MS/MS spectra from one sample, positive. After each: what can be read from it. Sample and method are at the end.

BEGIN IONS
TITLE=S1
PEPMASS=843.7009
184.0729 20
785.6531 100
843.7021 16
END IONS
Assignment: Tentatively the lipid PC O-40:3 (C48H92NO7P, [M+NH4]+). A better scan would help confirm this. Confidence 0.68. Observed at 7.3 min.
Peaks: 184.0729 C5H15NO4P+; 785.6531 C45H90N2O6P+ (C3H6O lost); 843.7021 C48H96N2O7P+ precursor

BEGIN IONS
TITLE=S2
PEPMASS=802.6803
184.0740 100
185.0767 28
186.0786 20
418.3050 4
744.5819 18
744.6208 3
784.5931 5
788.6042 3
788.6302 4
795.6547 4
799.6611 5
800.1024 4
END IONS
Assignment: Tentative composition C45H93N3O6P+. Another ion of the same compound would help confirm this. Confidence 0.78. Observed at 7.6 min.
Peaks: 184.0740 C5H15NO4P+

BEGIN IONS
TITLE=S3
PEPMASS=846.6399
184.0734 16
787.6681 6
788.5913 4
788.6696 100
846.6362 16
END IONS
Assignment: Tentative composition C48H90NNaO7P+. Another ion of the same compound would help confirm this. Much of the strong signal is not assigned to this ion. Observed at 7.8 min.

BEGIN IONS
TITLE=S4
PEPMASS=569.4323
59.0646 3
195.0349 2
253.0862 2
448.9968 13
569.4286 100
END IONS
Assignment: Tentative composition C35H62KO3+. Another ion of the same compound would help confirm this. Observed at 8.3 min.

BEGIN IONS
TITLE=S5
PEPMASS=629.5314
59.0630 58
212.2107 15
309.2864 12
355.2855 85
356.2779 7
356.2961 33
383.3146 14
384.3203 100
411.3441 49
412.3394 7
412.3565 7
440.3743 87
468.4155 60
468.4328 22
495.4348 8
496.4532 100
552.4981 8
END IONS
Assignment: Tentative composition C39H74KO3+. Another ion of the same compound would help confirm this. Observed at 8.4 min.

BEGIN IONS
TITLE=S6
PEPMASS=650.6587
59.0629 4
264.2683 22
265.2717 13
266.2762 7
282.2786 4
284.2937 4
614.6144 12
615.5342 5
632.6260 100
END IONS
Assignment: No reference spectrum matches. Ranked ion formulas (unconfirmed): C46H84N+ 0.30. Observed at 8.5 min.

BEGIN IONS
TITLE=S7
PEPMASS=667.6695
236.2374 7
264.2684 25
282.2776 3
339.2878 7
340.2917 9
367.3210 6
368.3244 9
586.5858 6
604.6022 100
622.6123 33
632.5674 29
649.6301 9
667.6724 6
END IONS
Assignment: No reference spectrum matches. Ranked ion formulas (unconfirmed): C42H87N2O3+ 0.22. Mass differences fit C2H7N to 622.6123. Observed at 8.5 min.

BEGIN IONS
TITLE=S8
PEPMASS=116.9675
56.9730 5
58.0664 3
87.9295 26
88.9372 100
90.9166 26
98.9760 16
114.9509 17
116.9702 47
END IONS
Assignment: Likely inorganic or metal-containing ion. Confidence 0.80. Observed at 8.6 min.

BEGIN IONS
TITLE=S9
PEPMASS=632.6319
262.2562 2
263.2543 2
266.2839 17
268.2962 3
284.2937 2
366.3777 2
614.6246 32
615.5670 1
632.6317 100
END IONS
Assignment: Tentative composition C42H82NO2+. Another ion of the same compound would help confirm this. Confidence 0.57. Observed at 8.7 min.
Peaks: 266.2839 C18H36N+; 284.2937 C18H38NO+; 614.6246 C42H80NO+ (H2O lost); 632.6317 C42H82NO2+ precursor

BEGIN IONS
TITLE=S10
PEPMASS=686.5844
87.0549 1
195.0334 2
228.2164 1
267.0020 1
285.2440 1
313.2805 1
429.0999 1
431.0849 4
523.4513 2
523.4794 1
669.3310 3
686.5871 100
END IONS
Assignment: Tentative composition C42H81KNO3+. Another ion of the same compound would help confirm this. Observed at 8.7 min.

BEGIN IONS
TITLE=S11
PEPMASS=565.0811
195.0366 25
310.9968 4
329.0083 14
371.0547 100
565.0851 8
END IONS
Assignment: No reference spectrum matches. Ranked ion formulas (unconfirmed): C27H22N2O8PS+ 0.09. Observed at 8.8 min.

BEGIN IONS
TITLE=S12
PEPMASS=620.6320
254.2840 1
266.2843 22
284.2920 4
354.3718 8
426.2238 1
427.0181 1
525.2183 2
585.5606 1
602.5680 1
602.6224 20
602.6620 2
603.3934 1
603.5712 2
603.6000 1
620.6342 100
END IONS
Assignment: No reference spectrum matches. Ranked ion formulas (unconfirmed): C41H82NO2+ 0.94. Assuming C41H82NO2+: assigned ions: 602.6224 C41H80NO+, 354.3718 C23H48NO+, 266.2843 C18H36N+. Mass differences fit H2O to 602.6224. Observed at 8.9 min.

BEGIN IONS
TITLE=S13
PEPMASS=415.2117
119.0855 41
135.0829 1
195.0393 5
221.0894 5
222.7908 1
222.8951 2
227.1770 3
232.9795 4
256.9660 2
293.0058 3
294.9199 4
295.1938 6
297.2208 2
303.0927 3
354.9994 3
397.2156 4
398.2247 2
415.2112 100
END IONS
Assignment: Tentative composition C24H31O6+. A better scan would help confirm this. Confidence 0.69. Observed at 9.2 min.
Peaks: 119.0855 C9H11+; 297.2208 C21H29O+ (C3H2O5 lost); 415.2112 C24H31O6+ precursor
Chance of each structure: Schizandrin, COc1cc2c(c(OC)c1OC)-c1c(cc(OC)c(OC)c1OC)CC(C)(O)C(C)C2 as [M+H-H2O]+ (0.19); Dimethyldibenzylidene sorbitol, Cc1ccc(C2OC3COC(c4ccc(C)c(C)c4)OC3C(C(O)CO)O2)cc1C as [M+H]+ (0.04); none of these (0.77)

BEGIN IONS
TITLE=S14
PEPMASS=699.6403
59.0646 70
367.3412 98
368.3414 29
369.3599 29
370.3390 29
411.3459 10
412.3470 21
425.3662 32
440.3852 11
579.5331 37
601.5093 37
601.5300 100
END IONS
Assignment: Likely inorganic or metal-containing ion. A better scan would help confirm this. Confidence 0.76. Observed at 9.4 min.

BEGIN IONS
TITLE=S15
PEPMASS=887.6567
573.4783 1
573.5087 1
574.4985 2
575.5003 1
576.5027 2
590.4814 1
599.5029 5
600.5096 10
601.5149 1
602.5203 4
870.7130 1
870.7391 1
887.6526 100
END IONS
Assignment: Tentative composition C55H92KO6+. Observed at 9.7 min.
Peaks: 573.4783 C39H66K+; 599.5029 C39H67O4+; 887.6526 C55H92KO6+ precursor

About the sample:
Organism: Homo sapiens
Method: positive mode
Clinical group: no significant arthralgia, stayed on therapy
Material: serum
Treatment: before aromatase inhibitor therapy
Time: baseline
Project: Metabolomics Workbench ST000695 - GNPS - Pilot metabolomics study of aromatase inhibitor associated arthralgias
